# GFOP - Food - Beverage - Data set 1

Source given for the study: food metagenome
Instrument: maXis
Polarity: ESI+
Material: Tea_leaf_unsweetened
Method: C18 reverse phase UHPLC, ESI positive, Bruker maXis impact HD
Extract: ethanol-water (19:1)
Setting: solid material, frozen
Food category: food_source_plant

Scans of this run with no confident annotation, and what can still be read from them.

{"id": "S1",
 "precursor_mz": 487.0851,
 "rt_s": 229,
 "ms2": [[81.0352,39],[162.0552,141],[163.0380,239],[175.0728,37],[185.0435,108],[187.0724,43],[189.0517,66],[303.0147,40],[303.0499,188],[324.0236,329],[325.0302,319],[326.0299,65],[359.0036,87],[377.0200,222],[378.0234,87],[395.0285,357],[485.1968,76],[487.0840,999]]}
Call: The ion is C21H20NaO12+.

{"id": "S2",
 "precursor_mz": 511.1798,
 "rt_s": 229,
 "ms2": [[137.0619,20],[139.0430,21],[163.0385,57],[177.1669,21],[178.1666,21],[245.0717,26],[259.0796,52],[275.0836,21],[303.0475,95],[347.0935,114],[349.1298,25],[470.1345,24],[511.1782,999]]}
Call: Ion formula probably C22H32NaO12+.
Peaks: 511.1782 = precursor; 349.1298 = C18H21O7+; 347.0935 = C12H20NaO10+; 303.0475 = C13H12NaO7+; 259.0796 = C9H16NaO7+

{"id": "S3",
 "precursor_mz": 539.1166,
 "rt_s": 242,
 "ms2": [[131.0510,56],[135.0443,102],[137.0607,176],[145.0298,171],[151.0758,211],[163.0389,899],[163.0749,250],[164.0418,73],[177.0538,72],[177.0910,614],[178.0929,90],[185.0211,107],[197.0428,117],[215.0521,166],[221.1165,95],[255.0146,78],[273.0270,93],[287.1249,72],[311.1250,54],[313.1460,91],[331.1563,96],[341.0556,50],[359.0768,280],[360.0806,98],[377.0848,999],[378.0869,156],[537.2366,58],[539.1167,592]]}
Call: Likely Isochlorogenic acid A, O=C(C=Cc1ccc(O)c(O)c1)OC1CC(O)(C(=O)O)CC(OC(=O)C=Cc2ccc(O)c(O)c2)C1O or a close isomer (C25H24O12, [M+Na]+).
Structure candidates for C25H24O12 [M+Na]+, most likely first: 11% Isochlorogenic acid A, O=C(C=Cc1ccc(O)c(O)c1)OC1CC(O)(C(=O)O)CC(OC(=O)C=Cc2ccc(O)c(O)c2)C1O; 8% 1,4-Dicaffeoylquinic acid, O=C(C=Cc1ccc(O)c(O)c1)OC1C(O)CC(OC(=O)C=Cc2ccc(O)c(O)c2)(C(=O)O)CC1O; 4% O=C(C=Cc1ccc(O)c(O)c1)OC1CC(O)(C(=O)O)CC(O)C1OC(=O)C=Cc1cccc(O)c1O; 4% 3,4-di-O-caffeoylquinic acid, O=C(C=Cc1ccc(O)c(O)c1)OC1CC(O)(C(=O)O)CC(O)C1OC(=O)C=Cc1ccc(O)c(O)c1; 3% Cynarin, O=C(C=Cc1ccc(O)c(O)c1)OC1CC(OC(=O)C=Cc2ccc(O)c(O)c2)(C(=O)O)CC(O)C1O; 70% none of these
Peaks: 539.1167 = precursor; 377.0848 = C16H18NaO9+; 359.0768 = C18H15O8+; 311.1250 = C17H20NaO4+; 255.0146 = C10H7O8+; 221.1165 = C13H17O3+; 215.0521 = C7H12NaO6+; 197.0428 = C7H10NaO5+; 185.0211 = C9H6NaO3+; 177.0910 = C11H13O2+; 177.0538 = C10H9O3+; 163.0749 = C10H11O2+; 151.0758 = C9H11O2+; 137.0607 = C8H9O2+; 135.0443 = C8H7O2+

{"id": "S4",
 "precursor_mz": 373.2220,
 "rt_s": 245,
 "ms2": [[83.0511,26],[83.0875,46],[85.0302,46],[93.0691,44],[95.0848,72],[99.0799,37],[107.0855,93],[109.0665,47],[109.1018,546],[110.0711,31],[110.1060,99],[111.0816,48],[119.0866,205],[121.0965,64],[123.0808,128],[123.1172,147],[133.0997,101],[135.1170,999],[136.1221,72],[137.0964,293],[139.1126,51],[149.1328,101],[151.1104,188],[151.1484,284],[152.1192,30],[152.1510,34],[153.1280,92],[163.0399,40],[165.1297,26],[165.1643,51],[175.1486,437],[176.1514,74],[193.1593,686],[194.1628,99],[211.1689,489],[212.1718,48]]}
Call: Ion C19H33O7+, likely [M+H]+ of C19H32O7; structure open. Class: Fatty Acyls.
Structure candidates for C19H32O7 [M+H]+, most likely first: 12% CC1=CC(=O)CC(C)(C)C1CCC(C)OC1OC(CO)C(O)C(O)C1O; 88% none of these
Peaks: 211.1689 = C13H23O2+; 193.1593 = C13H21O+; 175.1486 = C13H19+; 165.1643 = C12H21+; 153.1280 = C10H17O+; 151.1484 = C11H19+; 149.1328 = C11H17+; 139.1126 = C9H15O+; 137.0964 = C9H13O+; 135.1170 = C10H15+; 123.1172 = C9H15+; 123.0808 = C8H11O+; 109.1018 = C8H13+; 107.0855 = C8H11+; 95.0848 = C7H11+; 93.0691 = C7H9+

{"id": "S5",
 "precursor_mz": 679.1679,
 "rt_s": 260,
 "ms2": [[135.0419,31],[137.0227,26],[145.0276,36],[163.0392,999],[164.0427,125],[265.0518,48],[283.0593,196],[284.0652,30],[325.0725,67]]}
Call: [M+H]+ of C34H30O15; a weak lead is O=C(C=Cc1ccc(O)c(O)c1)OC1CC(OC(=O)C=Cc2ccc(O)c(O)c2)(C(=O)O)CC(O)C1OC(=O)C=Cc1ccc(O)c(O)c1 or something close to it.
Structure candidates for C34H30O15 [M+H]+, most likely first: 25% 1,3,5-Tricaffeoylquinic acid, O=C(C=Cc1ccc(O)c(O)c1)OC1CC(OC(=O)C=Cc2ccc(O)c(O)c2)(C(=O)O)CC(OC(=O)C=Cc2ccc(O)c(O)c2)C1O; 24% 3,4,5-tricaffeoylquinic acid, O=C(C=Cc1ccc(O)c(O)c1)OC1CC(O)(C(=O)O)CC(OC(=O)C=Cc2ccc(O)c(O)c2)C1OC(=O)C=Cc1ccc(O)c(O)c1; 7% O=C(C=Cc1ccc(O)c(O)c1)OC1CC(OC(=O)C=Cc2ccc(O)c(O)c2)(C(=O)O)CC(O)C1OC(=O)C=Cc1ccc(O)c(O)c1; 4% O=C(C=Cc1ccc(O)c(O)c1)OC1CCC(O)(C(=O)O)C(OC(=O)C=Cc2ccc(O)c(O)c2)C1OC(=O)C=Cc1ccc(O)c(O)c1; 40% none of these
Peaks: 283.0593 = C16H11O5+

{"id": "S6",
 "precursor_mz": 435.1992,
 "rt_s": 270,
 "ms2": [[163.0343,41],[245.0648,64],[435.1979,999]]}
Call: Ion C21H32NaO8+, likely [M+Na]+ of C21H32O8; structure open. Class: Fatty Acyls. This ion alone may not settle the call.
Peaks: 435.1979 = precursor; 245.0648 = C10H13O7+

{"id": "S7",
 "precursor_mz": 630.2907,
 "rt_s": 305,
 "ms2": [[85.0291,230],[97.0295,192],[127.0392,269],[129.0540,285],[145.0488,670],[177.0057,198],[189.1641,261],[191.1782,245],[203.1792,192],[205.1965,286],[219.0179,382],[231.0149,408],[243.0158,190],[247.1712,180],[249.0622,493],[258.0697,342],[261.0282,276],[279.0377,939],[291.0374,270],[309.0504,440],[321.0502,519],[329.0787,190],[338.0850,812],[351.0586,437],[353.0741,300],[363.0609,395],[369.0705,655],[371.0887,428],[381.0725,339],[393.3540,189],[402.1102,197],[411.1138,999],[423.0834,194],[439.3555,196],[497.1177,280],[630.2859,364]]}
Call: Low-mass fragments fit 127.0392 C6H7O3+, 85.0291 C4H5O2+.

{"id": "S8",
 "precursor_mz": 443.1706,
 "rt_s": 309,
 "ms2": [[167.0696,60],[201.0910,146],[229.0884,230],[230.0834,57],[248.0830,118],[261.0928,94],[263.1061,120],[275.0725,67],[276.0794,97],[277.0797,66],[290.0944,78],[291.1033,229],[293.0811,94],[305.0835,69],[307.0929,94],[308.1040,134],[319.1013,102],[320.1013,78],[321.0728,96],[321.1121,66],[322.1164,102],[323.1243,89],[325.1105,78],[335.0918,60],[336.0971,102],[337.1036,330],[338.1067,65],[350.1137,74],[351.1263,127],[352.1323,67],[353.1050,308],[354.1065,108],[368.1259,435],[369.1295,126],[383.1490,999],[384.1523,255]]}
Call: Precursor loses C2H4O2 to 383.1490, C6H12O6 to 263.1061.

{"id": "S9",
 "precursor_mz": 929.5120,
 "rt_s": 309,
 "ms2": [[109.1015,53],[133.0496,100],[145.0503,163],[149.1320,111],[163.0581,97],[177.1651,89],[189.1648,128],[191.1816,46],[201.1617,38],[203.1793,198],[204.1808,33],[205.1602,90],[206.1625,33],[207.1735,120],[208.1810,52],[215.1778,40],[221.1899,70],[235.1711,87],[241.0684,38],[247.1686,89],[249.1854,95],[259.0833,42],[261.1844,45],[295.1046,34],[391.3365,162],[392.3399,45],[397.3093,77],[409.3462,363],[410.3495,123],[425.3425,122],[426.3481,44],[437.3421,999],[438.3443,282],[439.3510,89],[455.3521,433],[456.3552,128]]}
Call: Ion C47H77O18+, likely [M+H]+ of C47H76O18; structure open. Class: Prenol lipids.
Structure candidates for C47H76O18 [M+H]+, most likely first: 4% Medicoside F, CC1(C)CCC2(C(=O)OC3OC(CO)C(O)C(O)C3O)CCC3(C)C(=CCC4C5(C)CCC(OC6OCC(O)C(O)C6OC6OC(CO)C(O)C(O)C6O)C(C)(CO)C5CCC43C)C2C1; 4% CC1(C)CCC2(C(=O)O)CCC3(C)C(=CCC4C5(C)CCC(OC6OCC(O)C(O)C6OC6OC(CO)C(O)C(OC7OC(CO)C(O)C(O)C7O)C6O)C(C)(CO)C5CCC43C)C2C1; 4% CC1(C)CCC2(C(=O)O)CCC3(C)C(=CCC4C5(C)CCC(OC6OCC(OC7OC(CO)C(OC8OC(CO)C(O)C(O)C8O)C(O)C7O)C(O)C6O)C(C)(CO)C5CCC43C)C2C1; 88% none of these
Peaks: 455.3521 = C30H47O3+; 437.3421 = C30H45O2+; 425.3425 = C29H45O2+; 409.3462 = C29H45O+; 397.3093 = C27H41O2+; 391.3365 = C29H43+; 261.1844 = C17H25O2+; 249.1854 = C16H25O2+; 247.1686 = C16H23O2+; 221.1899 = C15H25O+; 207.1735 = C14H23O+; 203.1793 = C15H23+; 189.1648 = C14H21+; 149.1320 = C11H17+; 145.0503 = C6H9O4+; 133.0496 = C5H9O4+; 109.1015 = C8H13+

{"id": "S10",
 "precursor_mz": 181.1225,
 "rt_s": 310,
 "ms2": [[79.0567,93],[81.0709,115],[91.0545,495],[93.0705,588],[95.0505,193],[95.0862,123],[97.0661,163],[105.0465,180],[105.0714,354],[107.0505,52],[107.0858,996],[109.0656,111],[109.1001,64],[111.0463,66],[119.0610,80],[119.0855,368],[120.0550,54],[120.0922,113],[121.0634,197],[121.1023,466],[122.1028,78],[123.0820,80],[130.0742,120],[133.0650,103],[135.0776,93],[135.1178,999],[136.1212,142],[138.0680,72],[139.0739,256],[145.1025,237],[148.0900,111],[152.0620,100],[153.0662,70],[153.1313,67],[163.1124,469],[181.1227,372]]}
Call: Precursor loses H2O to 163.1124, 2 H2O to 145.1025, CH2O2 to 135.1178, C2H4O2 to 121.1023. Low-mass fragments fit 163.1124 C11H15O+, 119.0855 C9H11+, 109.0656 C7H9O+, 107.0858 C8H11+, 95.0862 C7H11+, 93.0705 C7H9+, 91.0545 C7H7+.

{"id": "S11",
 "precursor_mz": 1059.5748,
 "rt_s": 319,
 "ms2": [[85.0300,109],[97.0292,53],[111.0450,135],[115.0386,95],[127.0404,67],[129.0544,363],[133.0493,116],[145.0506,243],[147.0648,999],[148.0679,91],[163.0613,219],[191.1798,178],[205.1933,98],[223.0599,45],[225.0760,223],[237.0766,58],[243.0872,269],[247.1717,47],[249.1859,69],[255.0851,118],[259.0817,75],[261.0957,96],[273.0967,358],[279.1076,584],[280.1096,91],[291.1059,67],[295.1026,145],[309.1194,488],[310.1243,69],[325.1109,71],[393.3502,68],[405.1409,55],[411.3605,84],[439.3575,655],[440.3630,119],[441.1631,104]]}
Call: Ion C53H87O21+, likely [M+H]+ of C53H86O21; structure open. Class: Prenol lipids.
Structure candidates for C53H86O21 [M+H]+, most likely first: 12% Pulchinenoside E2, CC1OC(OC2C(OC3CCC4(C)C(CCC5(C)C4CC=C4C6CC(C)(C)CCC6(C(=O)O)CCC45C)C3(C)C)OCC(O)C2O)C(O)C(OC2OC(CO)C(OC3OC(CO)C(O)C(O)C3O)C(O)C2O)C1O; 6% CC1OC(OC2C(OC3C(OC4CCC5(C)C(CCC6(C)C5CC=C5C7CC(C)(C)CCC7(C(=O)OC7OC(CO)C(O)C(O)C7O)CCC56C)C4(C)C)OCC(O)C3O)OC(CO)C(O)C2O)C(O)C(O)C1O; 82% none of these
Peaks: 441.1631 = C35H21+; 439.3575 = C30H47O2+; 411.3605 = C29H47O+; 405.1409 = C17H25O11+; 393.3502 = C29H45+; 309.1194 = C12H21O9+; 295.1026 = C11H19O9+; 279.1076 = C11H19O8+; 273.0967 = C12H17O7+; 259.0817 = C11H15O7+; 249.1859 = C16H25O2+; 243.0872 = C11H15O6+; 237.0766 = C12H13O5+; 225.0760 = C11H13O5+; 223.0599 = C11H11O5+; 191.1798 = C14H23+; 147.0648 = C6H11O4+; 145.0506 = C6H9O4+; 133.0493 = C5H9O4+; 129.0544 = C6H9O3+; 115.0386 = C5H7O3+; 111.0450 = C6H7O2+; 97.0292 = C5H5O2+

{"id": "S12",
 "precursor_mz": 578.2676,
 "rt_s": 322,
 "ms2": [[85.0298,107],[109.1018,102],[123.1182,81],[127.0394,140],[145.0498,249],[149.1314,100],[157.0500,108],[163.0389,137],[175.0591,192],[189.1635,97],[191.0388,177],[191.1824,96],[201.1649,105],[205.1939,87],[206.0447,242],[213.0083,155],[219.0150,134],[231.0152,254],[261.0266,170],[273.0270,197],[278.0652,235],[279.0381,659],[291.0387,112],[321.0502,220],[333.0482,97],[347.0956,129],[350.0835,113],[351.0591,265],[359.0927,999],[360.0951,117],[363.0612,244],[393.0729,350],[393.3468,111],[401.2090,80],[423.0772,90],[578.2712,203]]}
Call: Low-mass fragments fit 145.0498 C6H9O4+, 127.0394 C6H7O3+, 109.1018 C8H13+.

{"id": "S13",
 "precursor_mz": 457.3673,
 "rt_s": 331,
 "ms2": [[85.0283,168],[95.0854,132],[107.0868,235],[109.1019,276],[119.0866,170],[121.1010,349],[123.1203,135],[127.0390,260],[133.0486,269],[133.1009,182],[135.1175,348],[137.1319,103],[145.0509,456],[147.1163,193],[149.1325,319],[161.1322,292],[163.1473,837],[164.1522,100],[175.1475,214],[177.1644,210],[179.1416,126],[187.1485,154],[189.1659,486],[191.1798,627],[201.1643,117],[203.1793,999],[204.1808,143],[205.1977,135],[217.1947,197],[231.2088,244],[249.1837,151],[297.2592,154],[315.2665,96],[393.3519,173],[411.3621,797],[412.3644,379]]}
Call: Precursor loses CH2O2 to 411.3621, CH2O2 + H2O to 393.3519. Low-mass fragments fit 161.1322 C12H17+, 149.1325 C11H17+, 147.1163 C11H15+, 145.0509 C7H5N4+, 137.1319 C10H17+, 135.1175 C10H15+, 133.1009 C10H13+, 127.0390 C6H7O3+, 121.1010 C9H13+, 109.1019 C8H13+, 95.0854 C7H11+, 85.0283 C4H5O2+.

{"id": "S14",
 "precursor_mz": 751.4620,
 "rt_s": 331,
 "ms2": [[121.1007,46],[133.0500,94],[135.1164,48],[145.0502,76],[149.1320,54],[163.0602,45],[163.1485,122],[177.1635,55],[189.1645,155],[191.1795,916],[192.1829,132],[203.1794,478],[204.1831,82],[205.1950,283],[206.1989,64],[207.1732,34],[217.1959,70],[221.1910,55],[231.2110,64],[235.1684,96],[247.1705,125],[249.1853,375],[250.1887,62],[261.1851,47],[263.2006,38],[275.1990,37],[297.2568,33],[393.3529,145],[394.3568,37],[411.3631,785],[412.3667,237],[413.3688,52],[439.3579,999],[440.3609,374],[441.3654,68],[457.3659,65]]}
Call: Ion C41H67O12+, likely [M+H]+ of C41H66O12; structure open. Class: Prenol lipids.
Structure candidates for C41H66O12 [M+H]+, most likely first: 15% Saponin PE, CC1(C)CCC2(C(=O)O)CCC3(C)C(=CCC4C5(C)CCC(OC6OCC(O)C(O)C6OC6OC(CO)C(O)C(O)C6O)C(C)(C)C5CCC43C)C2C1; 4% CC1(C)CCC2(C(=O)OC3OC(COC4OCC(O)C(O)C4O)C(O)C(O)C3O)CCC3(C)C(=CCC4C5(C)CCC(O)C(C)(C)C5CCC43C)C2C1; 3% CC1(C)CCC2(C(=O)O)CCC3(C)C(=CCC4C5(C)CCC(OC6OC(COC7OC(CO)C(O)C7O)C(O)C(O)C6O)C(C)(C)C5CCC43C)C2C1; 3% Oleanolic acid 3-[glucosyl-(1->4)-xyloside], CC1(C)CCC2(C(=O)O)CCC3(C)C(=CCC4C5(C)CCC(OC6OCC(OC7OC(CO)C(O)C(O)C7O)C(O)C6O)C(C)(C)C5CCC43C)C2C1; 75% none of these
Peaks: 457.3659 = C30H49O3+; 439.3579 = C30H47O2+; 411.3631 = C29H47O+; 393.3529 = C29H45+; 261.1851 = C17H25O2+; 249.1853 = C16H25O2+; 247.1705 = C16H23O2+; 235.1684 = C15H23O2+; 231.2110 = C17H27+; 221.1910 = C15H25O+; 217.1959 = C16H25+; 205.1950 = C15H25+; 203.1794 = C15H23+; 191.1795 = C14H23+; 189.1645 = C14H21+; 177.1635 = C13H21+; 163.1485 = C12H19+; 163.0602 = C6H11O5+; 149.1320 = C11H17+; 145.0502 = C6H9O4+; 135.1164 = C10H15+; 133.0500 = C5H9O4+; 121.1007 = C9H13+

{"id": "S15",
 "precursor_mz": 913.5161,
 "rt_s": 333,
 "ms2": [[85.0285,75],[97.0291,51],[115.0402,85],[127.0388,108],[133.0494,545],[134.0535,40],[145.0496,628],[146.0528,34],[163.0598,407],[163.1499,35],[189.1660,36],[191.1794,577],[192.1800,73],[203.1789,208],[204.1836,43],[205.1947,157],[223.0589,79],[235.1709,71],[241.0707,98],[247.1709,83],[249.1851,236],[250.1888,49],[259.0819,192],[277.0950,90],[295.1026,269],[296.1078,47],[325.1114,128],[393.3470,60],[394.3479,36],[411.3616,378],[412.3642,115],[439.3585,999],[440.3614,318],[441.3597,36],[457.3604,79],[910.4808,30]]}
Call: [M+H]+ of C47H76O17; a weak lead is CC1(C)CCC2(C(=O)O)CCC3(C)C(=CCC4C5(C)CCC(OC6OCC(O)C(OC7OC(CO)C(O)C(O)C7OC7OC(CO)C(O)C(O)C7O)C6O)C(C)(C)C5CCC43C)C2C1 or something close to it.
Peaks: 439.3585 = C30H47O2+; 411.3616 = C29H47O+; 295.1026 = C11H19O9+; 259.0819 = C11H15O7+; 249.1851 = C16H25O2+; 241.0707 = C11H13O6+; 205.1947 = C15H25+; 203.1789 = C15H23+; 191.1794 = C14H23+; 163.0598 = C6H11O5+; 145.0496 = C6H9O4+; 133.0494 = C5H9O4+; 127.0388 = C6H7O3+; 97.0291 = C5H5O2+; 85.0285 = C4H5O2+
